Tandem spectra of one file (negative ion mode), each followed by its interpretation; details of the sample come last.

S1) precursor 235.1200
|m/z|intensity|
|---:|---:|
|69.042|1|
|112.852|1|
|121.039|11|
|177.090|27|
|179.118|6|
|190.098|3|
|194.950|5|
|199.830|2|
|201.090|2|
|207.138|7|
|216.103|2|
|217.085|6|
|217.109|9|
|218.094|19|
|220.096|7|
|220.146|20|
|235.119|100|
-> Precursor loses NH3 to 218.094, H2O to 217.109. Eluted at 23.1 min. Energy setting: 35.

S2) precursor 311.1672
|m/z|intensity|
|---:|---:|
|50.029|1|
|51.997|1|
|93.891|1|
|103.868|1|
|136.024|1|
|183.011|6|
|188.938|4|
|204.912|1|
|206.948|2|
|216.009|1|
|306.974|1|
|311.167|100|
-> Likely formula C17H28O3S ([M-H]-, ion C17H27O3S-). Eluted at 23.1 min. Energy setting: 35.

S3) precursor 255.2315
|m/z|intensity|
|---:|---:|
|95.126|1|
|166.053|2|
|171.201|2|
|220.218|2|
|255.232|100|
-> Ion formula probably C16H31O2-. Eluted at 22.9 min. Energy setting: 35.

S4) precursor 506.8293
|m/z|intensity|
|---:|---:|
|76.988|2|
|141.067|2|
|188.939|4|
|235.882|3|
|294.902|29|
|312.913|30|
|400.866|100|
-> Likely inorganic or metal-containing ion. Estimated probability 0.80. Eluted at 23.3 min. Energy setting: 35.

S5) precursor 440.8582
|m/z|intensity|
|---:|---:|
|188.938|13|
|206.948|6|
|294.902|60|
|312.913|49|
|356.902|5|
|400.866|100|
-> Likely inorganic or metal-containing ion. Estimated probability 0.80. Eluted at 23.2 min. Energy setting: 35.

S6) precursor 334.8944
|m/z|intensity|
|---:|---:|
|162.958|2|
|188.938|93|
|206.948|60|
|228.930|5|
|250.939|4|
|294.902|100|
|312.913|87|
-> Likely inorganic or metal-containing ion. Estimated probability 0.80. Eluted at 22.8 min. Energy setting: 35.

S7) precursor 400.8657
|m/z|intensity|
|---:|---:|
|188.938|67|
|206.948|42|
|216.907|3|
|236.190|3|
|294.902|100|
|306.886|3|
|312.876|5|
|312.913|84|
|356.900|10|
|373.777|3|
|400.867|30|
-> Likely inorganic or metal-containing ion. Estimated probability 0.80. Eluted at 22.6 min. Energy setting: 35.

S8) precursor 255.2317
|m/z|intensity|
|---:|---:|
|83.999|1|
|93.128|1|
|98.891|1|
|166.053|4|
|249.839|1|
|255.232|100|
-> Ion formula probably C16H31O2-. Eluted at 23.3 min. Energy setting: 35.

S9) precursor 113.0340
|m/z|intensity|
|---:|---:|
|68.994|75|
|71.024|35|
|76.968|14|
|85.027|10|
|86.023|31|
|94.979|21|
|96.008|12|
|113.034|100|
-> Precursor loses NH3 to 96.008, HCN to 86.023, C2H2O to 71.024. Eluted at 22.7 min. Energy setting: 35.

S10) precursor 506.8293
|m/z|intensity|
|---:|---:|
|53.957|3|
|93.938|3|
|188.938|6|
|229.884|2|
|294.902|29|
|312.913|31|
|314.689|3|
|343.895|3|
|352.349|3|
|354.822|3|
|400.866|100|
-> Likely inorganic or metal-containing ion. Estimated probability 0.80. Eluted at 22.8 min. Energy setting: 35.

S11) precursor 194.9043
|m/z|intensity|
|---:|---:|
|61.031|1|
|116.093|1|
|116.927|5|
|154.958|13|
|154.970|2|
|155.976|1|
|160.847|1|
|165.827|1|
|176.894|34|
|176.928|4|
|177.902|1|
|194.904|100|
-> Likely inorganic or metal-containing ion. Estimated probability 0.80. Eluted at 22.5 min. Energy setting: 35.

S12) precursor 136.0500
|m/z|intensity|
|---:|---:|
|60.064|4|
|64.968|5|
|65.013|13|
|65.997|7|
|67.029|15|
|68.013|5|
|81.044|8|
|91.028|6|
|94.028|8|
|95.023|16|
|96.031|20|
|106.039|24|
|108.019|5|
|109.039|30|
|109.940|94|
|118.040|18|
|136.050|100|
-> Precursor loses H2O to 118.040, HCN to 109.039, CH2O to 106.039. Eluted at 22.7 min. Energy setting: 35.

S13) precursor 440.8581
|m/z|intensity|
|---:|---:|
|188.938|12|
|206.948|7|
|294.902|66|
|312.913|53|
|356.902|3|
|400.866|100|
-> Likely inorganic or metal-containing ion. Estimated probability 0.80. Eluted at 22.8 min. Energy setting: 35.

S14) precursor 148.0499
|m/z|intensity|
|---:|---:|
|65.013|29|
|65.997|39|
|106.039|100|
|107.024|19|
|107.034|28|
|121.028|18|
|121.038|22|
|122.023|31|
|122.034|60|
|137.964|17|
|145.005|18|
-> Precursor loses C2H2O to 106.039. By mass alone: 107.034 C3H7O4-. Eluted at 22.9 min. Energy setting: 35.

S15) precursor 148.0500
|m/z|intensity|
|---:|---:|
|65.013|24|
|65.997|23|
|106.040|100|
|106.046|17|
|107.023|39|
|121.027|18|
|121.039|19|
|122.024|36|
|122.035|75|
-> Precursor loses HCN to 121.039, C2H2O to 106.040. Eluted at 22.4 min. Energy setting: 35.

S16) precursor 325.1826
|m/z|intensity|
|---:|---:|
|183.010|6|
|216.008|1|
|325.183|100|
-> Composition C18H29O3S-; not identified further. Eluted at 23.0 min. Energy setting: 35.

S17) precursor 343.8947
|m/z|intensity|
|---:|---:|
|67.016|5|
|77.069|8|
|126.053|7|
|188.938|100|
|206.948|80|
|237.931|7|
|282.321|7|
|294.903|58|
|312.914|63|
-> Likely inorganic or metal-containing ion. Estimated probability 0.80. Eluted at 23.4 min. Energy setting: 35.

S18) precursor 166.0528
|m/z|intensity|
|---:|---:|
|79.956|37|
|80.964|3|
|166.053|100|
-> Likely inorganic or metal-containing ion. This scan alone may not settle the call. Estimated probability 0.78. Eluted at 22.6 min. Energy setting: 35.

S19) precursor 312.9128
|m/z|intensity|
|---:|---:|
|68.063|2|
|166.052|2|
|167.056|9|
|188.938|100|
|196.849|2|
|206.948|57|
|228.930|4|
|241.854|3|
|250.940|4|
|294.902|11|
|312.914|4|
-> Likely inorganic or metal-containing ion. Estimated probability 0.80. Eluted at 23.2 min. Energy setting: 35.

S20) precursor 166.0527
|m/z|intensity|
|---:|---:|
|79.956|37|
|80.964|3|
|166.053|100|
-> Likely inorganic or metal-containing ion. This scan alone may not settle the call. Estimated probability 0.78. Eluted at 23.2 min. Energy setting: 35.

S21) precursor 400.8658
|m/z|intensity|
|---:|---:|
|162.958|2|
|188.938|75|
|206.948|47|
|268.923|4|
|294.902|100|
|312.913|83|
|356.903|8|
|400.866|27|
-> Likely inorganic or metal-containing ion. Estimated probability 0.80. Eluted at 23.1 min. Energy setting: 35.

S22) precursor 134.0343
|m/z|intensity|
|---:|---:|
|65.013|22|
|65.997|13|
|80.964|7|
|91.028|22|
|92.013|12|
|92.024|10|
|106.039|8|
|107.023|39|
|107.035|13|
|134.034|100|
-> Precursor loses HCN to 107.023, CO to 106.039, C2H2O to 92.024, HNCO to 91.028. Eluted at 22.9 min. Energy setting: 35.

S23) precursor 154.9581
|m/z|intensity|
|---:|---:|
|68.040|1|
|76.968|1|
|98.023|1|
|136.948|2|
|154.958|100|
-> Likely inorganic or metal-containing ion. This scan alone may not settle the call. Estimated probability 0.78. Eluted at 22.6 min. Energy setting: 35.

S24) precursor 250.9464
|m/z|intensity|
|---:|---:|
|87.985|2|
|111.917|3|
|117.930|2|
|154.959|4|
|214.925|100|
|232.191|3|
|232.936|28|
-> Likely inorganic or metal-containing ion. Estimated probability 0.80. Eluted at 22.6 min. Energy setting: 35.

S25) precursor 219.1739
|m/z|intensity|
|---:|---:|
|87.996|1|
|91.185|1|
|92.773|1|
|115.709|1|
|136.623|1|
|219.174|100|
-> Ion formula probably C15H23O-. This scan alone may not settle the call. Eluted at 23.2 min. Energy setting: 35.

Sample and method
Organism or sample type: Mus musculus
Instrument: Thermo Q Exactive Orbitrap
Study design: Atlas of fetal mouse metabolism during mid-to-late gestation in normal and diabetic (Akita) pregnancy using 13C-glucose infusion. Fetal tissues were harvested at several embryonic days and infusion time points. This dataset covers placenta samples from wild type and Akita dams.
Genotype: wild type
Material: placenta
Method: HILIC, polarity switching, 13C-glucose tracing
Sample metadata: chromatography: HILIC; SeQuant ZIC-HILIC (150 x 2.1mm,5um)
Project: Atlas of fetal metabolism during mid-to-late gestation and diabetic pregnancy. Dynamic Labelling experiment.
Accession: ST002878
